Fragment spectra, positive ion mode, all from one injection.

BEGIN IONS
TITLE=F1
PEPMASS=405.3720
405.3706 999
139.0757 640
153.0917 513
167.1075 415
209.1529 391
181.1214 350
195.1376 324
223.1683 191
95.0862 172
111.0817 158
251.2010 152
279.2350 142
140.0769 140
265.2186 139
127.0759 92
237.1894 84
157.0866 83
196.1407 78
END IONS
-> Ion formula probably C27H49O2+. A better scan would help confirm this. Retention time: 9.3 min.
Assigned peaks: 95.0862 = C7H11+; 127.0759 = C7H11O2+; 139.0757 = C8H11O2+; 153.0917 = C9H13O2+; 167.1075 = C10H15O2+; 181.1214 = C11H17O2+; 195.1376 = C12H19O2+; 209.1529 = C13H21O2+; 223.1683 = C14H23O2+; 251.2010 = C16H27O2+; 405.3706 = C27H49O2+ (precursor)

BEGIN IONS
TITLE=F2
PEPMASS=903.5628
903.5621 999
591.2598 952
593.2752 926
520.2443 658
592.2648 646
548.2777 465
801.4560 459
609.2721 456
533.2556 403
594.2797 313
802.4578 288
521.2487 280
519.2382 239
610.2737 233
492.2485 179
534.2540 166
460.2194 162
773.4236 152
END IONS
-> Likely formula C55H74N4O7 ([M+H]+, ion C55H75N4O7+). Retention time: 10.0 min.
Assigned peaks: 492.2485 = C28H34N3O5+; 520.2443 = C29H34N3O6+; 591.2598 = C35H35N4O5+; 592.2648 = C35H36N4O5+•; 593.2752 = C35H37N4O5+; 609.2721 = C35H37N4O6+; 773.4236 = C47H57N4O6+; 801.4560 = C49H61N4O6+; 802.4578 = C50H62N2O7+•; 903.5621 = C55H75N4O7+ (precursor)

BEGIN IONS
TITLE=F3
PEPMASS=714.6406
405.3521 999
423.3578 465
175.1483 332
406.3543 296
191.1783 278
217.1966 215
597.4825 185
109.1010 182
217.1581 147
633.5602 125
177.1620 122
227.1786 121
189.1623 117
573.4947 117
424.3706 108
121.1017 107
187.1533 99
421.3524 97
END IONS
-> Likely formula C46H80O4 ([M+NH4]+, ion C46H84NO4+). Much of the strong signal is not assigned to this ion. Retention time: 10.1 min.

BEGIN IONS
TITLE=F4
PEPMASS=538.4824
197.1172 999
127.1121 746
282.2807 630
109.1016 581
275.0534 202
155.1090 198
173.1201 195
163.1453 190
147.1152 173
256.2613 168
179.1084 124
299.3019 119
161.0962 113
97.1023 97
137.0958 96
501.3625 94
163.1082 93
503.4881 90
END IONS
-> Ion formula probably C33H64NO4+. Retention time: 9.0 min.
Candidates for C33H60O4 [M+NH4]+, with the chance of each: 7-[(11Z,14Z)-henicosa-11,14-dienoyl]oxydodecanoic acid, CCCCCCC=CCC=CCCCCCCCCCC(=O)OC(CCCCC)CCCCCC(=O)O: 0.14; 9-heptanoyloxyhexacosa-15,18-dienoic acid, CCCCCCCC=CCC=CCCCCCC(CCCCCCCC(=O)O)OC(=O)CCCCCC: 0.07; 10-[(9Z,12Z)-octadeca-9,12-dienoyl]oxypentadecanoic acid, CCCCCC=CCC=CCCCCCCCC(=O)OC(CCCCC)CCCCCCCCC(=O)O: 0.04; none of these: 0.75
Assigned peaks: 109.1016 = C8H13+; 127.1121 = C8H15O+; 137.0958 = C9H13O+; 161.0962 = C11H13O+; 173.1201 = C12H15N+•; 197.1172 = C11H17O3+

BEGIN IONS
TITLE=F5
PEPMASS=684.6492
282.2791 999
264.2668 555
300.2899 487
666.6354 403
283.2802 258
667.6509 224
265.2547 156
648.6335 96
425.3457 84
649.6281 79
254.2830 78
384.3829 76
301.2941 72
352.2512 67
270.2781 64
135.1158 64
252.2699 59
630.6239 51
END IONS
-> Likely formula C42H85NO5 ([M+H]+, ion C42H86NO5+). A better scan would help confirm this. Retention time: 9.4 min.
Assigned peaks: 135.1158 = C10H15+; 254.2830 = C17H36N+; 270.2781 = C17H36NO+; 282.2791 = C18H36NO+; 300.2899 = C18H38NO2+; 384.3829 = C24H50NO2+; 666.6354 = C42H84NO4+ (loss of H2O)

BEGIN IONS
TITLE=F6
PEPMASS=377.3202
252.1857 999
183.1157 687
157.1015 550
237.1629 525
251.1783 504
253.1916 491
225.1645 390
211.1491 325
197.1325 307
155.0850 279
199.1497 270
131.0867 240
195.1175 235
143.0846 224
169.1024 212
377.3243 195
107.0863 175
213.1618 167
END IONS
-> Ion formula probably C28H41+. Retention time: 9.0 min.
Candidates, with the chance of each: CC(C)C(C)C=CC(C)C1CC=C2C3=C(CCC21C)C1(C)CCC(O)CC1=CC3 as [M+H-H2O]+: 0.08; CC(C)C(C)C=CC(C)C1CCC2C3=CC=C4C=CCCC4(C)C3=CCC21C as [M+H]+: 0.07; none of these: 0.85
Assigned peaks: 107.0863 = C8H11+; 143.0846 = C11H11+; 155.0850 = C12H11+; 157.1015 = C12H13+; 195.1175 = C15H15+; 197.1325 = C15H17+; 225.1645 = C17H21+; 237.1629 = C18H21+; 251.1783 = C19H23+; 252.1857 = C19H24+•; 377.3243 = C28H41+ (precursor)

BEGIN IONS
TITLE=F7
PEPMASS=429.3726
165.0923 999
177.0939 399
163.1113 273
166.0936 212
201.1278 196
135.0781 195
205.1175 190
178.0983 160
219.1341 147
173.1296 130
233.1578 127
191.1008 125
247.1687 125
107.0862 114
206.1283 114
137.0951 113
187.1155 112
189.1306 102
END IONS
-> Ion formula C29H49O2+; adduct and structure open. A better scan would help confirm this. Retention time: 9.9 min.

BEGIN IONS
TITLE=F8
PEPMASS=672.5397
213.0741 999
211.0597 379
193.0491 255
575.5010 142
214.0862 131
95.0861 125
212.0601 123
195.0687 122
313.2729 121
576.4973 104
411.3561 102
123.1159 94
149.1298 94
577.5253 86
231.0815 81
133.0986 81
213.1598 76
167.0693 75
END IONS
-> Ion formula probably C38H74NO8+. A better scan would help confirm this. Retention time: 9.4 min.
Assigned peaks: 95.0861 = C7H11+; 123.1159 = C9H15+; 167.0693 = C9H11O3+; 193.0491 = C10H9O4+; 195.0687 = C13H9NO+•; 211.0597 = C10H11O5+; 214.0862 = C13H12NO2+; 313.2729 = C19H37O3+; 575.5010 = C37H67O4+ (loss of CH7NO4); 576.4973 = C36H66NO4+ (loss of C2H8O4)

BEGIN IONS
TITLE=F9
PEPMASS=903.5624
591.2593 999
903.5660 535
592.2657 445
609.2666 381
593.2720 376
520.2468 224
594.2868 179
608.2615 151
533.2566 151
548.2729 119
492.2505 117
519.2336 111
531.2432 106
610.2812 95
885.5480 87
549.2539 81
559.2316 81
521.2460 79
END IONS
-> Likely formula C55H74N4O7 ([M+H]+, ion C55H75N4O7+). Likely class: Tetrapyrroles and derivatives. Retention time: 9.9 min.
Assigned peaks: 519.2336 = C29H33N3O6+•; 520.2468 = C34H34NO4+; 533.2566 = C33H33N4O3+; 548.2729 = C31H38N3O6+; 559.2316 = C34H31N4O4+; 591.2593 = C35H35N4O5+; 592.2657 = C37H38NO6+; 594.2868 = C37H40NO6+; 608.2615 = C37H38NO7+; 610.2812 = C37H40NO7+; 885.5480 = C55H73N4O6+ (loss of H2O); 903.5660 = C55H75N4O7+ (precursor)

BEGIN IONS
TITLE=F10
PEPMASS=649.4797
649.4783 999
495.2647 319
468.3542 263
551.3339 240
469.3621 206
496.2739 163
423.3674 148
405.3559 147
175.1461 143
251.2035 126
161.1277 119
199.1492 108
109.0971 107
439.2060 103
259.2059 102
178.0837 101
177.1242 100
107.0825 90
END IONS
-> Formula: undetermined. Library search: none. Retention time: 9.6 min.

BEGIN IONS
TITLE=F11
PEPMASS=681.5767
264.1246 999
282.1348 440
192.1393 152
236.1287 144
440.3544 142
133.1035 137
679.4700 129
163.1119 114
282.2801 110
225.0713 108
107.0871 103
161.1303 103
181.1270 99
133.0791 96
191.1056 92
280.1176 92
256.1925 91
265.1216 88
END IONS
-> By mass alone: 163.1119 C11H15O+. Formula: undetermined. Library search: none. Retention time: 9.5 min.

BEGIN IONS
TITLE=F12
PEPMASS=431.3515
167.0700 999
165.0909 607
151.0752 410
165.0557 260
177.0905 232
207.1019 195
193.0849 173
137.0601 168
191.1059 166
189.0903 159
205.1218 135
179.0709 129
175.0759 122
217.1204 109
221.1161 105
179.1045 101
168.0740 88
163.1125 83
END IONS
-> Likely formula C28H46O3 ([M+H]+, ion C28H47O3+). Retention time: 9.2 min.
Candidates for C28H46O3 [M+H]+, with the chance of each: CC1=C(C)C2=C(CCC(C)(CCCC(C)CCCC(C)CCCC(C)C)O2)C(=O)C1=O: 0.11; CC(=CCC1=C(O)C(C)=C(C)C(=O)C1=O)CCCC(C)CCCC(C)CCCC(C)C: 0.06; Cc1c(O)cc2c(c1C)OC(C)(CCCC(C)CCCC(C)CCCC(C)C)CC2=O: 0.05; Cc1c(O)cc2c(c1C=O)OC(C)(CCCC(C)CCCC(C)CCCC(C)C)CC2: 0.03; none of these: 0.75
Assigned peaks: 137.0601 = C8H9O2+; 151.0752 = C9H11O2+; 163.1125 = C11H15O+; 165.0909 = C10H13O2+; 167.0700 = C9H11O3+; 175.0759 = C11H11O2+; 177.0905 = C11H13O2+; 179.0709 = C10H11O3+; 189.0903 = C12H13O2+; 191.1059 = C12H15O2+; 193.0849 = C11H13O3+; 205.1218 = C13H17O2+; 207.1019 = C12H15O3+; 221.1161 = C13H17O3+

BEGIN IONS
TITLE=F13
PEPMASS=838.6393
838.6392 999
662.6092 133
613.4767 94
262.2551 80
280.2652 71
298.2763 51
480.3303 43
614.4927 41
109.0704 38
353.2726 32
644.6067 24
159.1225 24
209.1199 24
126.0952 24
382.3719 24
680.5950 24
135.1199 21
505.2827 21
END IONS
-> Ion formula C46H89NNaO10+; adduct and structure open. Another ion of the same compound would help confirm this. Retention time: 9.9 min.

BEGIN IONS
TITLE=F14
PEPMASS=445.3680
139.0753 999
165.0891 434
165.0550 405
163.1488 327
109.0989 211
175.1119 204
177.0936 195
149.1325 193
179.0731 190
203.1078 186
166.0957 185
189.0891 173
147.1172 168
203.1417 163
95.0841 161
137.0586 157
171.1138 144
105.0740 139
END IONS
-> Ion formula probably C29H49O3+. Retention time: 9.0 min.

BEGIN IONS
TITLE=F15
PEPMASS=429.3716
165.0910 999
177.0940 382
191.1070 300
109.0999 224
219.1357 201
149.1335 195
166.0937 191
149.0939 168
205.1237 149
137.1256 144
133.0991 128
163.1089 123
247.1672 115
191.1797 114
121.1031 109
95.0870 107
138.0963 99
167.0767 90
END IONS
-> Ion formula C29H49O2+; adduct and structure open. Retention time: 9.9 min.

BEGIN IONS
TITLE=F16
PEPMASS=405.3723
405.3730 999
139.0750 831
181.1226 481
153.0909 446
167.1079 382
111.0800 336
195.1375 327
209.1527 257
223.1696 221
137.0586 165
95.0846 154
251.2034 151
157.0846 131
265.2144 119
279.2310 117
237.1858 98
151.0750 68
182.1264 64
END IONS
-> Ion formula probably C27H49O2+. A better scan would help confirm this. Retention time: 9.3 min.
Assigned peaks: 95.0846 = C7H11+; 111.0800 = C7H11O+; 137.0586 = C8H9O2+; 139.0750 = C8H11O2+; 151.0750 = C9H11O2+; 153.0909 = C9H13O2+; 181.1226 = C11H17O2+; 195.1375 = C12H19O2+; 209.1527 = C13H21O2+; 223.1696 = C14H23O2+; 237.1858 = C15H25O2+; 279.2310 = C18H31O2+; 405.3730 = C27H49O2+ (precursor)

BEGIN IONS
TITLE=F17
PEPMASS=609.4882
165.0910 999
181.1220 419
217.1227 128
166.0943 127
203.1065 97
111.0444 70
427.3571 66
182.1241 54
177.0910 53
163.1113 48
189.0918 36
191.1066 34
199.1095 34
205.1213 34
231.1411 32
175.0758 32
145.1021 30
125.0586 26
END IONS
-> Ion formula probably C40H65O4+. Retention time: 9.5 min.
Assigned peaks: 111.0444 = C6H7O2+; 163.1113 = C11H15O+; 165.0910 = C10H13O2+; 177.0910 = C11H13O2+; 181.1220 = C11H17O2+; 203.1065 = C13H15O2+; 217.1227 = C14H17O2+; 427.3571 = C29H47O2+

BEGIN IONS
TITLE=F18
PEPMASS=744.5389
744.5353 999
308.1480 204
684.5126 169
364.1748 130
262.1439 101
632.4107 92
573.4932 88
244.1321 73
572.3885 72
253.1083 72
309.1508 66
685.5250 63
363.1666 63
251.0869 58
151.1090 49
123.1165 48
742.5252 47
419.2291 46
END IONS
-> By mass alone: 123.1165 C9H15+. Formula: undetermined. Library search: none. Retention time: 9.4 min.

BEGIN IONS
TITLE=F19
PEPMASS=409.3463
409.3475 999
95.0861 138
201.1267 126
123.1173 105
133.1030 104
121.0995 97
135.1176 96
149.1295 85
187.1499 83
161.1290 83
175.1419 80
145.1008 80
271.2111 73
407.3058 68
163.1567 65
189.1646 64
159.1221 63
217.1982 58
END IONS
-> Ion formula C29H45O+; adduct and structure open. Retention time: 9.1 min.

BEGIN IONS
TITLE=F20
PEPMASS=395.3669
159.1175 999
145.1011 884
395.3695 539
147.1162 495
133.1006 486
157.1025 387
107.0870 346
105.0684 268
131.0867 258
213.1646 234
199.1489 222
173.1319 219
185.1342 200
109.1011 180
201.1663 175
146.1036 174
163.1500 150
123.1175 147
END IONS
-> Tentative formulas, best first: C29H47+, score 0.70. Assuming C29H47+: assigned ions: 213.1646 C16H21+, 199.1489 C15H19+, 173.1319 C13H17+, 159.1175 C12H15+, 147.1162 C11H15+, 145.1011 C11H13+, 123.1175 C9H15+, 109.1011 C8H13+. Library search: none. Retention time: 9.1 min.

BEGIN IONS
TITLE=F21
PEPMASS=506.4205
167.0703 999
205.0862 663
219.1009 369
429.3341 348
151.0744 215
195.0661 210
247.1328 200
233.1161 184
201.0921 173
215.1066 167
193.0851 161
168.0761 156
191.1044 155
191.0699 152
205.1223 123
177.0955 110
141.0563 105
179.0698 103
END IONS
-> Tentative formulas, best first: C31H56NO4+, score 0.71. Assuming C31H56NO4+: main product ions: 429.3341 C28H45O3+, 247.1328 C15H19O3+, 233.1161 C14H17O3+, 219.1009 C13H15O3+, 215.1066 C14H15O2+, 205.1223 C13H17O2+, 205.0862 C12H13O3+, 193.0851 C11H13O3+, 191.0699 C11H11O3+, 179.0698 C10H11O3+, 167.0703 C9H11O3+, 151.0744 C9H11O2+. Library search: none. Retention time: 9.1 min.

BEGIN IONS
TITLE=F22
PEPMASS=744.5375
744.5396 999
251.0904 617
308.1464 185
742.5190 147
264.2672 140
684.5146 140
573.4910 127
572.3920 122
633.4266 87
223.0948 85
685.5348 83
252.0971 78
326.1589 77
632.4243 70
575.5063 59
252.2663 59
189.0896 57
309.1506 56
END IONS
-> Neutral losses: C2H4O2 to 684.5146. Formula: undetermined. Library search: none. Retention time: 9.4 min.

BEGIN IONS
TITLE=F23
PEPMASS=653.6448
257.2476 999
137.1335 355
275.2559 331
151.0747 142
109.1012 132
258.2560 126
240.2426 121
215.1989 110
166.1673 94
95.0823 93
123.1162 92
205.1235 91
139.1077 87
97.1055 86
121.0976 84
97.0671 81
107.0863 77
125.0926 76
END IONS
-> Ion formula probably C42H85O4+. Retention time: 10.0 min.
Assigned peaks: 107.0863 = C8H11+; 109.1012 = C8H13+; 123.1162 = C9H15+; 257.2476 = C16H33O2+

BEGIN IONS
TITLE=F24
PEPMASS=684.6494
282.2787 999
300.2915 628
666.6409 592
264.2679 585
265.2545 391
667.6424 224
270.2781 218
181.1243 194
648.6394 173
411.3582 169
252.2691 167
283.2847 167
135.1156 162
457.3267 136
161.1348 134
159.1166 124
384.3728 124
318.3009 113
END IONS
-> Likely the lipid Cer 42:0;O4 (C42H85NO5, [M+H]+). Retention time: 9.4 min.
Assigned peaks: 159.1166 = C12H15+; 252.2691 = C17H34N+; 264.2679 = C18H34N+; 270.2781 = C17H36NO+; 282.2787 = C18H36NO+; 318.3009 = C18H40NO3+; 666.6409 = C42H84NO4+ (loss of H2O)

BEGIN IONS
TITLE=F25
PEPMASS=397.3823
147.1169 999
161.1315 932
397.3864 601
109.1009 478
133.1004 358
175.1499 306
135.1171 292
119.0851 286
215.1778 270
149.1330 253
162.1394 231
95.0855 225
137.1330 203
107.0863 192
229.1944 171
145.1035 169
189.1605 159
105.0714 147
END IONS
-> Tentative formulas, best first: C29H49+, score 0.74. Assuming C29H49+: main product ions: 229.1944 C17H25+, 161.1315 C12H17+, 149.1330 C11H17+, 147.1169 C11H15+, 137.1330 C10H17+, 135.1171 C10H15+, 119.0851 C9H11+, 109.1009 C8H13+, 107.0863 C8H11+, 95.0855 C7H11+. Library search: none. Retention time: 10.1 min.

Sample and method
Sample origin: Atta texana
MS platform: maXis
Run details: extract: dichloromethane-methanol (2:1); method: C18 reversed phase LC, maXis Q-TOF, ESI positive; setting: fungus garden layer A; material: fungus garden
Title: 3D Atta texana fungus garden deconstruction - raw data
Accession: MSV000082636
